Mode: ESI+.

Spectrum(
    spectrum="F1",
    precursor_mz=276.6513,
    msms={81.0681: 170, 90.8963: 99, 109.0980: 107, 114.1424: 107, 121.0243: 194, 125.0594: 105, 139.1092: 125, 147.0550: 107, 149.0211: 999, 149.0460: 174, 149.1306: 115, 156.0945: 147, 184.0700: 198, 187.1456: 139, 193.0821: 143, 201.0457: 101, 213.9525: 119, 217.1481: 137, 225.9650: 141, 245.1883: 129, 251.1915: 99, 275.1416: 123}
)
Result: Not annotated. Observed at 6.8 min.

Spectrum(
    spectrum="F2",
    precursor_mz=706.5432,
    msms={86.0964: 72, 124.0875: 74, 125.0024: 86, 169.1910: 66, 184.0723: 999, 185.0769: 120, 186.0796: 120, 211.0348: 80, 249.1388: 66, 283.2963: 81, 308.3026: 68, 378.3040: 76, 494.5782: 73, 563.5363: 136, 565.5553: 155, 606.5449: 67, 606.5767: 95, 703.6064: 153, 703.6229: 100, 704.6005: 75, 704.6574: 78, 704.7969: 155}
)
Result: Ion formula probably C38H77NO8P+. A better scan would help confirm this. Confidence 0.51. Observed at 10.6 min.

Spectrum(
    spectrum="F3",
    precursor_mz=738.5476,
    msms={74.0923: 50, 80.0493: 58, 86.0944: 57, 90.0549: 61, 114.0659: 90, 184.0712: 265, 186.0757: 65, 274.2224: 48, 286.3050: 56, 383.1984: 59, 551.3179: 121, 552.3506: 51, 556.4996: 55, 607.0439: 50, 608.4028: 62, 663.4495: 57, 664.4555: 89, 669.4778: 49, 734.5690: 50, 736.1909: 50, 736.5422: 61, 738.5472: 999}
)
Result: Small ions: 90.0549 C3H8NO2+, 80.0493 C5H6N+. Observed at 10.9 min.

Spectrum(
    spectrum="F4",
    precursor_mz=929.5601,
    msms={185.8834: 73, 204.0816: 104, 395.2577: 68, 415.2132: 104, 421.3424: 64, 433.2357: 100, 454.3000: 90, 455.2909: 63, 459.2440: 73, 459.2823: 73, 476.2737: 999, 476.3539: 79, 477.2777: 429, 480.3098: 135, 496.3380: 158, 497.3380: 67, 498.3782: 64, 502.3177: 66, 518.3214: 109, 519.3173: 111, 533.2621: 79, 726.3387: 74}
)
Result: Ion formula probably C42H88N2NaO14P2+. This ion alone may not settle the call. Confidence 0.86. Observed at 6.8 min.

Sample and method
Organism listed for the study: Pseudomonas aeruginosa group
Acquired on: maXis
Material: sputum culture in artificial CF medium
Setting: pH 5.5
Health: cystic fibrosis
Dataset: WinCF pH Experiments
Tags: cystic fibrosis
Repository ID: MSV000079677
